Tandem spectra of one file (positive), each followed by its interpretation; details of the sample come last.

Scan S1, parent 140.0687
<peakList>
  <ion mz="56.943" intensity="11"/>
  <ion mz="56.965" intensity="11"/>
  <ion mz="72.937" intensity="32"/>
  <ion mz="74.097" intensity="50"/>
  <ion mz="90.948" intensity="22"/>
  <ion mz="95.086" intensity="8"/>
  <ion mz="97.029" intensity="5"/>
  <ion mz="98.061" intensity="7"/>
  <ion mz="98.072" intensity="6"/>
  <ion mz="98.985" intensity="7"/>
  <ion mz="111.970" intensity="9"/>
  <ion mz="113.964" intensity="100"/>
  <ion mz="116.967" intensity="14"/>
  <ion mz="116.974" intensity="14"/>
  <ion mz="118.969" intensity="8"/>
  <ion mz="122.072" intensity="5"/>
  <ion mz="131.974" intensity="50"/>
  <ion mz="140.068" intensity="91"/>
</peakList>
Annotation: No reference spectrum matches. No confident formula. Small ions: 98.061 C5H8NO+. Eluted at 229 s.

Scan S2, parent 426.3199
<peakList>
  <ion mz="95.086" intensity="5" ann="C7H11+"/>
  <ion mz="113.000" intensity="6"/>
  <ion mz="145.103" intensity="7"/>
  <ion mz="147.118" intensity="12" ann="C11H15+"/>
  <ion mz="159.118" intensity="5" ann="C12H15+"/>
  <ion mz="161.134" intensity="15"/>
  <ion mz="169.029" intensity="20"/>
  <ion mz="199.151" intensity="6"/>
  <ion mz="207.140" intensity="5"/>
  <ion mz="213.166" intensity="13"/>
  <ion mz="223.173" intensity="5"/>
  <ion mz="231.176" intensity="5" ann="C16H23O+"/>
  <ion mz="247.171" intensity="8"/>
  <ion mz="337.257" intensity="7"/>
  <ion mz="355.263" intensity="100" ann="C24H35O2+ (loss of H9NO3)"/>
  <ion mz="356.266" intensity="33"/>
  <ion mz="373.274" intensity="82" ann="C24H37O3+ (loss of 2 H2O + NH3)"/>
  <ion mz="374.277" intensity="34"/>
</peakList>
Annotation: Likely formula C24H40O5 ([M+NH4]+, ion C24H44NO5+). A better scan would help confirm this. Eluted at 259 s.
Possible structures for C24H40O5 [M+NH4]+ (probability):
3beta,5alpha,6beta-Trihydroxycholan-24-oic Acid, CC(CCC(=O)O)C1CCC2C3CC(O)C4(O)CC(O)CCC4(C)C3CCC12C 0.05
6a,12a-Dihydroxylithocholic acid, CC(CCC(=O)O)C1CCC2C3CC(O)C4CC(O)CCC4(C)C3CC(O)C12C 0.04
CC(CCC(=O)O)C1CCC2C3C(O)CC4CC(O)CCC4(C)C3C(O)CC12C 0.03
CC(CCC(=O)O)C1CC(O)C2C3CCC4CC(O)CCC4(C)C3C(O)CC12C 0.03
CC(CCC=O)C1CCC2C3C(O)C(O)C4CC(O)CCC4(C)C3CC(O)C12C 0.03
none of these 0.82

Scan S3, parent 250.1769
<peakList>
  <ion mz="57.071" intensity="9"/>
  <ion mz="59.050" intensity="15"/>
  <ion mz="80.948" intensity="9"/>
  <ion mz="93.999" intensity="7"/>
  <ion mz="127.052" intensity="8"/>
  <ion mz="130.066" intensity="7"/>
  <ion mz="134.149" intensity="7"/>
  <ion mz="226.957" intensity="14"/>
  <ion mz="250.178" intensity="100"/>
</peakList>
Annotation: Composition C13H25NNaO2+; not identified further. This ion alone may not settle the call. Eluted at 249 s.

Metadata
MS platform: Q-Exactive
Study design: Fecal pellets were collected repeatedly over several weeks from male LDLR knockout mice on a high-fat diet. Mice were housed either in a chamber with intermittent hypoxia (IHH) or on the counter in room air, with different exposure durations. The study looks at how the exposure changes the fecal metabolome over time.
This injection: run type: blank
Data set: Mouse Fecal Metabolites
Repository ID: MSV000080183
